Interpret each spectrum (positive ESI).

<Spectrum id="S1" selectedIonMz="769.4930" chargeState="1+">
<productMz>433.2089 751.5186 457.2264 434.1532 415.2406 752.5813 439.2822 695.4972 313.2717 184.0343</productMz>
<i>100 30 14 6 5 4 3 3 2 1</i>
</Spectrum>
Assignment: Tentative composition C40H75NaO10P+. A better scan would help confirm this. Retention time: 2459 s.

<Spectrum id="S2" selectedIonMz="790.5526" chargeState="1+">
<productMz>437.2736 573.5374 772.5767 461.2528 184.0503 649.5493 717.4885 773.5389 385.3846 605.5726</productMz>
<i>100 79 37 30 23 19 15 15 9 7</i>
<assignment>"" "" "" "C22H40NO7P+•" "" "C37H78O6P+" "C38H72NO9P+•" "" "" ""</assignment>
</Spectrum>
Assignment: Tentative composition C42H81NO10P+. Estimated probability 0.53. Retention time: 2463 s.

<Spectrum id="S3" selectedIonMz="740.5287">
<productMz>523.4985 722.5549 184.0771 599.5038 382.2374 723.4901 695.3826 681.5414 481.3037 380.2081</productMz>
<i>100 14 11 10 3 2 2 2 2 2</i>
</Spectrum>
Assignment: Tentative formulas, best first: C38H80NO8P2+ (78% of fragment height). Retention time: 2483 s.

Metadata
Source: Mus musculus
Study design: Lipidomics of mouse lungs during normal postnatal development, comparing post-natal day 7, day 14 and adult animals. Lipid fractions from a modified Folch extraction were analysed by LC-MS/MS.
Material: lung
Strain: C57BL/6J
Method: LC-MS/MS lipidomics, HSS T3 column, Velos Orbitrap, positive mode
Data set: Lipidomics reveals dramatic lipid compositional changes in the maturing postnatal lung
Tags: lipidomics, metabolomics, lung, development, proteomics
